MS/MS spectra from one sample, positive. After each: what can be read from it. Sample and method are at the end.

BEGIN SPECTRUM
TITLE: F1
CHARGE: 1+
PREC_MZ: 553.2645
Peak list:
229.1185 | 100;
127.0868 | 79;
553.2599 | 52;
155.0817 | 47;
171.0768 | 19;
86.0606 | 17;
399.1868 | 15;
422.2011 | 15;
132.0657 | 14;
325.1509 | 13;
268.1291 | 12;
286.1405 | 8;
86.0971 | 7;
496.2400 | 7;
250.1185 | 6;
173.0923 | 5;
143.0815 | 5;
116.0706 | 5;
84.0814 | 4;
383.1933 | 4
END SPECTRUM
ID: [M+H]+ of C24H36N6O9; a weak lead is NCC(=O)N1CCCC1C(=O)N1CC(O)CC1C(=O)NCC(=O)N1CCCC1C(=O)N1CC(O)CC1C(=O)O or something close to it. Likely class: Carboxylic acids and derivatives. tR 0.5 min.
Peaks:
- 84.0814: C5H10N+
- 86.0606: C4H8NO+
- 86.0971: C5H12N+
- 116.0706: C5H10NO2+
- 127.0868: C6H11N2O+
- 132.0657: C5H10NO3+
- 143.0815: C6H11N2O2+
- 155.0817: C7H11N2O2+
- 171.0768: C7H11N2O3+
- 173.0923: C7H13N2O3+
- 229.1185: C10H17N2O4+
- 250.1185: C12H16N3O3+
- 268.1291: C12H18N3O4+
- 286.1405: C12H20N3O5+
- 383.1933: C17H27N4O6+ (C7H10N2O3 lost)
- 399.1868: C17H27N4O7+ (C7H10N2O2 lost)
- 422.2011: C16H30N4O9+•
- 496.2400: C22H34N5O8+ (C2H3NO lost)
- 553.2599: precursor
Ranked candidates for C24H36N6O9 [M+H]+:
- NCC(=O)N1CCCC1C(=O)N1CC(O)CC1C(=O)NCC(=O)N1CCCC1C(=O)N1CC(O)CC1C(=O)O, p=0.55
- something else, p=0.45

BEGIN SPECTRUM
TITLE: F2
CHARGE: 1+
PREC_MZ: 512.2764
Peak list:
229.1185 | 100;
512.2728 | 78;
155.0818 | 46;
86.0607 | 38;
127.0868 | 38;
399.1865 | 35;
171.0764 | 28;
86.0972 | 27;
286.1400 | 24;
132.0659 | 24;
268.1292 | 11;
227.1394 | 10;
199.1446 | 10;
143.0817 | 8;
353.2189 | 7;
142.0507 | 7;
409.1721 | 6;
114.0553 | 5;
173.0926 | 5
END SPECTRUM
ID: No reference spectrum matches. Candidate ion formulas, none certain: C28H38N3O6+ (score 0.24, explains 88%). By mass alone: 171.0764 C7H11N2O3+, 155.0818 C7H11N2O2+, 143.0817 C6H11N2O2+, 142.0507 C6H8NO3+, 132.0659 C5H10NO3+, 127.0868 C6H11N2O+, 114.0553 C5H8NO2+, 86.0972 C5H12N+, 86.0607 C4H8NO+. Commonly read as 86.0972 (leucine or isoleucine immonium), though other structures fit. tR 0.5 min.

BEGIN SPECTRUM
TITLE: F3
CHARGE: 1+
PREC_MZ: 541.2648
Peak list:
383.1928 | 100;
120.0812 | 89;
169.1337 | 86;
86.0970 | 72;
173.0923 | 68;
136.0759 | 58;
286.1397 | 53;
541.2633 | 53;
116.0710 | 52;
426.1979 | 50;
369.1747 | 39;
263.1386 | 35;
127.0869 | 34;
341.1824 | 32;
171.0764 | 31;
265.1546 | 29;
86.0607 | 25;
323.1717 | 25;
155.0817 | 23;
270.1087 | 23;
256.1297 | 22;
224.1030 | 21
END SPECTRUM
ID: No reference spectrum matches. No confident formula. By mass alone: 173.0923 C7H13N2O3+, 171.0764 C7H11N2O3+, 169.1337 C9H17N2O+, 155.0817 C7H11N2O2+, 136.0759 C8H10NO+, 127.0869 C6H11N2O+, 120.0812 C8H10N+, 116.0710 C5H10NO2+, 86.0970 C5H12N+, 86.0607 C4H8NO+. Commonly read as 136.0759 (tyrosine immonium), 120.0812 (phenylalanine immonium), 86.0970 (leucine or isoleucine immonium), though other structures fit. tR 0.4 min.

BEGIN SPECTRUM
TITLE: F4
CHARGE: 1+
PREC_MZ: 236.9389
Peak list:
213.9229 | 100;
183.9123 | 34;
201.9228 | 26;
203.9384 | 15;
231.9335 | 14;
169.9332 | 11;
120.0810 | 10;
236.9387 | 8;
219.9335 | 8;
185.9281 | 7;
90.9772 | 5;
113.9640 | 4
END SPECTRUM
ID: Likely inorganic or metal-containing ion. tR 0.2 min.

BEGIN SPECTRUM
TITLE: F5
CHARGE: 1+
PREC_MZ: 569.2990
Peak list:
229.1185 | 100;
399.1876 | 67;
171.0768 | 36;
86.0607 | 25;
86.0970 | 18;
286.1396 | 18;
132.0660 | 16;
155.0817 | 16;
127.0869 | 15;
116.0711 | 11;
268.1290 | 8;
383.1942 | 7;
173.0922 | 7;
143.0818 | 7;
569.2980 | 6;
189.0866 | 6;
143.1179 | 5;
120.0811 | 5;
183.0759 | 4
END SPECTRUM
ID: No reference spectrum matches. No confident formula. By mass alone: 173.0922 C7H13N2O3+, 171.0768 C7H11N2O3+, 155.0817 C7H11N2O2+, 143.0818 C6H11N2O2+, 132.0660 C5H10NO3+, 127.0869 C6H11N2O+, 116.0711 C5H10NO2+, 86.0970 C5H12N+, 86.0607 C4H8NO+. Commonly read as 86.0970 (leucine or isoleucine immonium), though other structures fit. tR 0.5 min.

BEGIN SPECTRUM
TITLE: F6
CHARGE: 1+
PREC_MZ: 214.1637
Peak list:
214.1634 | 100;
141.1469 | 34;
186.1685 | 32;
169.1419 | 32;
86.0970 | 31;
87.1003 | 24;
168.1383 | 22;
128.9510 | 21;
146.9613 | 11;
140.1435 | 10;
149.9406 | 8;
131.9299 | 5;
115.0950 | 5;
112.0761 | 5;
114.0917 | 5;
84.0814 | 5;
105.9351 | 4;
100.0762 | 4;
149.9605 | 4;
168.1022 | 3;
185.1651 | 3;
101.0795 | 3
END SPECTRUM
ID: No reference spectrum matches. No confident formula. Losses from the precursor: CO to 186.1685, CH3NO to 169.1419. By mass alone: 140.1435 C9H18N+, 86.0970 C5H12N+, 84.0814 C5H10N+. Commonly read as 86.0970 (leucine or isoleucine immonium), though other structures fit. tR 0.4 min.

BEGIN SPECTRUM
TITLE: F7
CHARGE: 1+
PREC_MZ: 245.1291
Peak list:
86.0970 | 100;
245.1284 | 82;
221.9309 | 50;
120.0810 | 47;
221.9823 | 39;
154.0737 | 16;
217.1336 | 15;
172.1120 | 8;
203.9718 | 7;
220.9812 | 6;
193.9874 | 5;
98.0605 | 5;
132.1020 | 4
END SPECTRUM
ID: Likely cyclo(L-Phe-D-Pro), O=C1NC(Cc2ccccc2)C(=O)N2CCCC12 or a close isomer (C14H16N2O2, [M+H]+). Likely class: Carboxylic acids and derivatives. tR 0.6 min.
Peaks:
- 86.0970: C5H12N+ (C9H5NO2 lost)
- 98.0605: C5H8NO+ (C9H9NO lost)
- 120.0810: C8H10N+ (C6H7NO2 lost)
- 154.0737: C7H10N2O2+•
- 172.1120: C12H14N+ (C2H3NO2 lost)
- 217.1336: C13H17N2O+ (CO lost)
- 245.1284: precursor
Ranked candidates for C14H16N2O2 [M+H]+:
- cyclo(L-Phe-D-Pro), O=C1NC(Cc2ccccc2)C(=O)N2CCCC12, p=0.72
- something else, p=0.28

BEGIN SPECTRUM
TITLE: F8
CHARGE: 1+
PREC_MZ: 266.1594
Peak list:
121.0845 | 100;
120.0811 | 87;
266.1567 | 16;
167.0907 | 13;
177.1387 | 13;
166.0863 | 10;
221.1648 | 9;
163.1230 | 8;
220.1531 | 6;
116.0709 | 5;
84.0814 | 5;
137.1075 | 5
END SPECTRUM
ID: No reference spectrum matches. No confident formula. By mass alone: 163.1230 C10H15N2+, 120.0811 C8H10N+, 116.0709 C5H10NO2+, 84.0814 C5H10N+. Commonly read as 120.0811 (phenylalanine immonium), though other structures fit. tR 0.4 min.

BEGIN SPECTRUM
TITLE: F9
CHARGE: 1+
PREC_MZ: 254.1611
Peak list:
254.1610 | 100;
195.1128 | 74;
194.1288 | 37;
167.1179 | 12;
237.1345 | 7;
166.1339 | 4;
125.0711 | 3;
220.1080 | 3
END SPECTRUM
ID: [M+H]+ of C11H19N5O2; a weak lead is Verpacamide A, NC(N)=NCCCC1NC(=O)C2CCCN2C1=O or something close to it. Likely class: Carboxylic acids and derivatives. tR 0.7 min.
Peaks:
- 125.0711: C6H9N2O+ (C5H11N3O lost)
- 166.1339: C9H16N3+ (C2H4N2O2 lost)
- 167.1179: C9H15N2O+ (C2H5N3O lost)
- 194.1288: C10H16N3O+ (CH4N2O lost)
- 195.1128: C10H15N2O2+ (CH5N3 lost)
- 237.1345: C11H17N4O2+ (NH3 lost)
- 254.1610: precursor
Ranked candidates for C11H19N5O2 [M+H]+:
- Verpacamide A, NC(N)=NCCCC1NC(=O)C2CCCN2C1=O, p=0.60
- something else, p=0.40

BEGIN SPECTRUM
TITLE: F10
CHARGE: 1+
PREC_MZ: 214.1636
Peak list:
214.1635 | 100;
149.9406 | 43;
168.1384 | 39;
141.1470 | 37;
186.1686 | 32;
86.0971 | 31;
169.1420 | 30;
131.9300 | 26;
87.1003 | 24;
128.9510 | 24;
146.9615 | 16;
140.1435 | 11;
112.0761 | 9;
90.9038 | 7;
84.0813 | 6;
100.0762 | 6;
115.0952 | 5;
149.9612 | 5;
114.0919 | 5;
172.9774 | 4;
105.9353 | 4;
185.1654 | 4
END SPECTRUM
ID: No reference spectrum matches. No confident formula. Losses from the precursor: CO to 186.1686, CH3NO to 169.1420. By mass alone: 140.1435 C9H18N+, 86.0971 C5H12N+, 84.0813 C5H10N+. Commonly read as 86.0971 (leucine or isoleucine immonium), though other structures fit. tR 0.5 min.

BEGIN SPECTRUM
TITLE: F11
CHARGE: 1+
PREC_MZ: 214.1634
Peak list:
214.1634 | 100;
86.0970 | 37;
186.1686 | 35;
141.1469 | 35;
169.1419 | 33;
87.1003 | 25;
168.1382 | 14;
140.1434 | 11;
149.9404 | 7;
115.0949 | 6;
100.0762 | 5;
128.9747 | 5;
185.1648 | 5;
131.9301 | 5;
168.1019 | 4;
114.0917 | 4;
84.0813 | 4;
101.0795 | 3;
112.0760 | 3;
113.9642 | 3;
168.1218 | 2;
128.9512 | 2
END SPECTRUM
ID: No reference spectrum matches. No confident formula. Losses from the precursor: CO to 186.1686, CH3NO to 169.1419. By mass alone: 140.1434 C9H18N+, 86.0970 C5H12N+, 84.0813 C5H10N+. Commonly read as 86.0970 (leucine or isoleucine immonium), though other structures fit. tR 0.1 min.

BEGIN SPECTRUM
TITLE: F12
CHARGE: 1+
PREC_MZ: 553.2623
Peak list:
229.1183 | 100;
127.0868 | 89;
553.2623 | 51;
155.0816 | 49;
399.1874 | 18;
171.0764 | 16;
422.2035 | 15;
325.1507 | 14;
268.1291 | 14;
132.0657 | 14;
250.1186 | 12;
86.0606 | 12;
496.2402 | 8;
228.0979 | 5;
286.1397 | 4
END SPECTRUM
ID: [M+H]+ of C24H36N6O9; a weak lead is NCC(=O)N1CCCC1C(=O)N1CC(O)CC1C(=O)NCC(=O)N1CCCC1C(=O)N1CC(O)CC1C(=O)O or something close to it. Likely class: Carboxylic acids and derivatives. tR 0.7 min.
Peaks:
- 86.0606: C4H8NO+
- 127.0868: C6H11N2O+
- 132.0657: C5H10NO3+
- 155.0816: C7H11N2O2+
- 171.0764: C7H11N2O3+
- 228.0979: C9H14N3O4+
- 229.1183: C10H17N2O4+
- 250.1186: C12H16N3O3+
- 268.1291: C12H18N3O4+
- 286.1397: C12H20N3O5+
- 399.1874: C17H27N4O7+ (C7H10N2O2 lost)
- 422.2035: C19H28N5O6+ (C5H9NO3 lost)
- 496.2402: C22H34N5O8+ (C2H3NO lost)
- 553.2623: precursor
Ranked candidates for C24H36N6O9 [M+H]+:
- NCC(=O)N1CCCC1C(=O)N1CC(O)CC1C(=O)NCC(=O)N1CCCC1C(=O)N1CC(O)CC1C(=O)O, p=0.55
- something else, p=0.45

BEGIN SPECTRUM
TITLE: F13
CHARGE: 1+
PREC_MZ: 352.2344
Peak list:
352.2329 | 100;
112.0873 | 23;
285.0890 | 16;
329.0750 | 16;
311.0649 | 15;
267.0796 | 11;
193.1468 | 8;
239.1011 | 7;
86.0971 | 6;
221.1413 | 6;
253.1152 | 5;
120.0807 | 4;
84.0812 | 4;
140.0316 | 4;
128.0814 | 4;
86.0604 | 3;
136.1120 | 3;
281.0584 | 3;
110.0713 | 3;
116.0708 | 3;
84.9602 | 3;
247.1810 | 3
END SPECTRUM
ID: Best ion formula, uncertain: C17H30N5O3+. The call may need more than this one scan. tR 0.5 min.
Peaks:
- 84.0812: C5H10N+
- 86.0604: C4H8NO+
- 86.0971: C5H12N+
- 110.0713: C5H8N3+
- 112.0873: C5H10N3+
- 116.0708: C5H10NO2+
- 120.0807: C8H10N+
- 128.0814: C5H10N3O+
- 136.1120: C9H14N+
- 193.1468: C12H19NO+•
- 239.1011: C9H13N5O3+•
- 247.1810: C15H23N2O+ (C2H7N3O2 lost)
- 352.2329: precursor

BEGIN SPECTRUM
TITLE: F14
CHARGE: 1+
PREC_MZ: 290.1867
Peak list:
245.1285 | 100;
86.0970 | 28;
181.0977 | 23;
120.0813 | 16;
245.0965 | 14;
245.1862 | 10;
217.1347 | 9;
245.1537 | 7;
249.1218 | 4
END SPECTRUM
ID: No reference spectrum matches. Candidate ion formulas, none certain: C16H24N3O2+ (score 0.81, explains 70%). Top candidate: [M+H]+ of C16H23N3O2. If C16H24N3O2+: fragment formulas: 245.1285 C14H17N2O2+, 217.1347 C13H17N2O+, 181.0977 C9H13N2O2+, 120.0813 C8H10N+, 86.0970 C5H12N+. Losses from the precursor: C2H7N to 245.1285. tR 0.3 min.

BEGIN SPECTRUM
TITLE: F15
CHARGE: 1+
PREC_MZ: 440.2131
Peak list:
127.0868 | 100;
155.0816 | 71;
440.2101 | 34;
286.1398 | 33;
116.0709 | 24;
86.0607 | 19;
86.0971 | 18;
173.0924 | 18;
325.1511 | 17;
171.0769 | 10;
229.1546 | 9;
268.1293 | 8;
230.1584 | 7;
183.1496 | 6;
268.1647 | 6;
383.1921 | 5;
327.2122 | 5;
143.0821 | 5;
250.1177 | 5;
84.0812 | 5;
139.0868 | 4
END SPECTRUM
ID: [M+H]+ of C19H29N5O7; a weak lead is NCC(=O)N1CCCC1C(=O)N1CC(O)CC1C(=O)NCC(=O)N1CCCC1C(=O)O or something close to it. tR 0.5 min.
Peaks:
- 84.0812: C5H10N+
- 86.0607: C4H8NO+
- 86.0971: C5H12N+
- 116.0709: C5H10NO2+
- 127.0868: C6H11N2O+
- 139.0868: C7H11N2O+
- 143.0821: C6H11N2O2+
- 155.0816: C7H11N2O2+
- 171.0769: C7H11N2O3+
- 173.0924: C7H13N2O3+
- 183.1496: C10H19N2O+
- 229.1546: C11H21N2O3+
- 250.1177: C12H16N3O3+ (C7H14N2O4 lost)
- 268.1293: C12H18N3O4+ (C7H12N2O3 lost)
- 268.1647: C13H22N3O3+ (C6H8N2O4 lost)
- 286.1398: C12H20N3O5+ (C7H10N2O2 lost)
- 325.1511: C14H21N4O5+ (C5H9NO2 lost)
- 383.1921: C17H27N4O6+ (C2H3NO lost)
- 440.2101: precursor
Ranked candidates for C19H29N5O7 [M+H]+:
- NCC(=O)N1CCCC1C(=O)N1CC(O)CC1C(=O)NCC(=O)N1CCCC1C(=O)O, p=0.70
- something else, p=0.30

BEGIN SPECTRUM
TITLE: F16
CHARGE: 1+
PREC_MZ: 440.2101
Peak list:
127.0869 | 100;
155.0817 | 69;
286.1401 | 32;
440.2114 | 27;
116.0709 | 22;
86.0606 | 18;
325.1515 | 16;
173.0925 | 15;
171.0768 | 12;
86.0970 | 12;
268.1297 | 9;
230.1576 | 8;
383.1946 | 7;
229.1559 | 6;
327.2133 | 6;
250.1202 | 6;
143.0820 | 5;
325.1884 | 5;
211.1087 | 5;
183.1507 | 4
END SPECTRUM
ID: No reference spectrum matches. No confident formula. By mass alone: 171.0768 C7H11N2O3+, 155.0817 C7H11N2O2+, 143.0820 C6H11N2O2+, 127.0869 C6H11N2O+, 116.0709 C5H10NO2+, 86.0970 C5H12N+, 86.0606 C4H8NO+. tR 0.5 min.

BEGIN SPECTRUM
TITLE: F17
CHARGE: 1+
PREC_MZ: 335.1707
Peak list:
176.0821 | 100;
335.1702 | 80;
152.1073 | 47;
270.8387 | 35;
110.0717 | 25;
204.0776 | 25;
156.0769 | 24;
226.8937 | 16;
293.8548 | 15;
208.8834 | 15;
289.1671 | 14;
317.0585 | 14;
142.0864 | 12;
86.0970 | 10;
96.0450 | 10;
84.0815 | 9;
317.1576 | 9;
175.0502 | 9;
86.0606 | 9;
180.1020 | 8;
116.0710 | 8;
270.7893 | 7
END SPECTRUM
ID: Best ion formula, uncertain: C16H23N4O4+. Likely class: Carboxylic acids and derivatives. This scan alone may not settle the call. tR 0.5 min.
Peaks:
- 84.0815: C5H10N+
- 86.0606: C4H8NO+
- 86.0970: C5H12N+
- 96.0450: C5H6NO+
- 110.0717: C5H8N3+
- 116.0710: C5H10NO2+
- 142.0864: C7H12NO2+ (C9H11N3O2 lost)
- 152.1073: C9H14NO+ (C7H9N3O3 lost)
- 156.0769: C6H10N3O2+ (C10H13NO2 lost)
- 175.0502: C9H7N2O2+ (C7H16N2O2 lost)
- 176.0821: C9H10N3O+ (C7H13NO3 lost)
- 180.1020: C10H14NO2+ (C6H9N3O2 lost)
- 204.0776: C10H10N3O2+ (C6H13NO2 lost)
- 289.1671: C15H21N4O2+ (CH2O2 lost)
- 335.1702: precursor

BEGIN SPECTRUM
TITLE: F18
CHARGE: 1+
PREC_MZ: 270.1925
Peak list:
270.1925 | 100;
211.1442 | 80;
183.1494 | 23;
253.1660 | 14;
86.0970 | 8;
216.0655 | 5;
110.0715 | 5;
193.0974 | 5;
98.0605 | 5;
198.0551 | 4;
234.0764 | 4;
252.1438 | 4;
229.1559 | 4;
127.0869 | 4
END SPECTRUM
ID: [M+H]+ of C12H23N5O2; a weak lead is cyclo(L-Leu-Arg), CC(C)CC1NC(=O)C(CCCNC(=N)N)NC1=O or something close to it. Likely class: Carboxylic acids and derivatives. tR 0.5 min.
Peaks:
- 86.0970: C5H12N+ (C7H12N4O2 lost)
- 98.0605: C5H8NO+ (C7H16N4O lost)
- 110.0715: C5H8N3+ (C7H16N2O2 lost)
- 127.0869: C6H11N2O+ (C6H13N3O lost)
- 183.1494: C10H19N2O+ (C2H5N3O lost)
- 211.1442: C11H19N2O2+ (CH5N3 lost)
- 253.1660: C12H21N4O2+ (NH3 lost)
- 270.1925: precursor
Ranked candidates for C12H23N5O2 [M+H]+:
- cyclo(L-Leu-Arg), CC(C)CC1NC(=O)C(CCCNC(=N)N)NC1=O, p=0.36
- CCC(C)C1NC(=O)C(CCCNC(=N)N)NC1=O (in silico), p=0.08
- something else, p=0.56

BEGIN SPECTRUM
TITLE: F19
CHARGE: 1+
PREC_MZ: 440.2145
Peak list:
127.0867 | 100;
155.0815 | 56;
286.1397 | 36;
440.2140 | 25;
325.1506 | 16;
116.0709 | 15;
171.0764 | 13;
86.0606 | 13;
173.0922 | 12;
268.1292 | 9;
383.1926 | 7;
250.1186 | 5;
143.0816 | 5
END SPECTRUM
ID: Likely NCC(=O)N1CCCC1C(=O)N1CC(O)CC1C(=O)NCC(=O)N1CCCC1C(=O)O or a close isomer (C19H29N5O7, [M+H]+). tR 0.7 min.
Peaks:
- 86.0606: C4H8NO+
- 116.0709: C5H10NO2+
- 127.0867: C6H11N2O+
- 143.0816: C6H11N2O2+
- 155.0815: C7H11N2O2+
- 171.0764: C7H11N2O3+
- 173.0922: C7H13N2O3+
- 250.1186: C12H16N3O3+ (C7H14N2O4 lost)
- 268.1292: C12H18N3O4+ (C7H12N2O3 lost)
- 286.1397: C12H20N3O5+ (C7H10N2O2 lost)
- 325.1506: C14H21N4O5+ (C5H9NO2 lost)
- 383.1926: C17H27N4O6+ (C2H3NO lost)
- 440.2140: precursor
Ranked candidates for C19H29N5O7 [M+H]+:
- NCC(=O)N1CCCC1C(=O)N1CC(O)CC1C(=O)NCC(=O)N1CCCC1C(=O)O, p=0.72
- something else, p=0.28

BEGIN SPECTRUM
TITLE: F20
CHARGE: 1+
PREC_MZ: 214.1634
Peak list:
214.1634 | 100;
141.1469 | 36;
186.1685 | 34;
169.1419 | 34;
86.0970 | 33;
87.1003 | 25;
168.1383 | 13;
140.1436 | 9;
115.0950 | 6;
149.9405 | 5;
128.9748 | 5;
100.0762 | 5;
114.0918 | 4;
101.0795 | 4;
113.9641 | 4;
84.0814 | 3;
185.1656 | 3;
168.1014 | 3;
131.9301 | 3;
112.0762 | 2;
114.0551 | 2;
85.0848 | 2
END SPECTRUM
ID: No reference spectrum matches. No confident formula. Losses from the precursor: CO to 186.1685, CH3NO to 169.1419. By mass alone: 140.1436 C9H18N+, 86.0970 C5H12N+, 84.0814 C5H10N+. Commonly read as 86.0970 (leucine or isoleucine immonium), though other structures fit. tR 0.1 min.

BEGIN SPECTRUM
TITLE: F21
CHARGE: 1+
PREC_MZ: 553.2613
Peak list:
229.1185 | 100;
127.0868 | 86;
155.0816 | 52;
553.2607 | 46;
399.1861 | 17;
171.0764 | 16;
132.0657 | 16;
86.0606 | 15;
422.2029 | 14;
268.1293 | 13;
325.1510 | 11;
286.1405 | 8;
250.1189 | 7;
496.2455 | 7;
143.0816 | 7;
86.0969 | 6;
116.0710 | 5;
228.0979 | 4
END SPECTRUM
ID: [M+H]+ of C24H36N6O9; a weak lead is NCC(=O)N1CCCC1C(=O)N1CC(O)CC1C(=O)NCC(=O)N1CCCC1C(=O)N1CC(O)CC1C(=O)O or something close to it. Likely class: Carboxylic acids and derivatives. tR 0.5 min.
Peaks:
- 86.0606: C4H8NO+
- 86.0969: C5H12N+
- 116.0710: C5H10NO2+
- 127.0868: C6H11N2O+
- 132.0657: C5H10NO3+
- 143.0816: C6H11N2O2+
- 155.0816: C7H11N2O2+
- 171.0764: C7H11N2O3+
- 228.0979: C9H14N3O4+
- 229.1185: C10H17N2O4+
- 250.1189: C12H16N3O3+
- 268.1293: C12H18N3O4+
- 286.1405: C12H20N3O5+
- 399.1861: C17H27N4O7+ (C7H10N2O2 lost)
- 422.2029: C19H28N5O6+ (C5H9NO3 lost)
- 553.2607: precursor
Ranked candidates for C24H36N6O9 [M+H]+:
- NCC(=O)N1CCCC1C(=O)N1CC(O)CC1C(=O)NCC(=O)N1CCCC1C(=O)N1CC(O)CC1C(=O)O, p=0.55
- something else, p=0.45

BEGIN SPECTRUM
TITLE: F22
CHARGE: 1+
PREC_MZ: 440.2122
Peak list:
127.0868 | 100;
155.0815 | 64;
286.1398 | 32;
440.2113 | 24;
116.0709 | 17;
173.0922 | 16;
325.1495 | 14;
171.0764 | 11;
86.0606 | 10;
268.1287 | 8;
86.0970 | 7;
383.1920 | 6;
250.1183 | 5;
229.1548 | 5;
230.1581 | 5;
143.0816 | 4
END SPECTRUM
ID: Likely NCC(=O)N1CCCC1C(=O)N1CC(O)CC1C(=O)NCC(=O)N1CCCC1C(=O)O or a close isomer (C19H29N5O7, [M+H]+). tR 0.4 min.
Peaks:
- 86.0606: C4H8NO+
- 86.0970: C5H12N+
- 116.0709: C5H10NO2+
- 127.0868: C6H11N2O+
- 143.0816: C6H11N2O2+
- 155.0815: C7H11N2O2+
- 171.0764: C7H11N2O3+
- 173.0922: C7H13N2O3+
- 229.1548: C11H21N2O3+
- 250.1183: C12H16N3O3+ (C7H14N2O4 lost)
- 268.1287: C12H18N3O4+ (C7H12N2O3 lost)
- 286.1398: C12H20N3O5+ (C7H10N2O2 lost)
- 325.1495: C14H21N4O5+ (C5H9NO2 lost)
- 383.1920: C17H27N4O6+ (C2H3NO lost)
- 440.2113: precursor
Ranked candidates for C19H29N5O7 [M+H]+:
- NCC(=O)N1CCCC1C(=O)N1CC(O)CC1C(=O)NCC(=O)N1CCCC1C(=O)O, p=0.72
- something else, p=0.28

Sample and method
Species: Alteromonas
Mass spectrometer: Q Exactive
Sample: medium: iron-supplemented medium; method: native ESI with post-column iron addition; genotype: wild type; extract: PPL SPE, not acidified
Title: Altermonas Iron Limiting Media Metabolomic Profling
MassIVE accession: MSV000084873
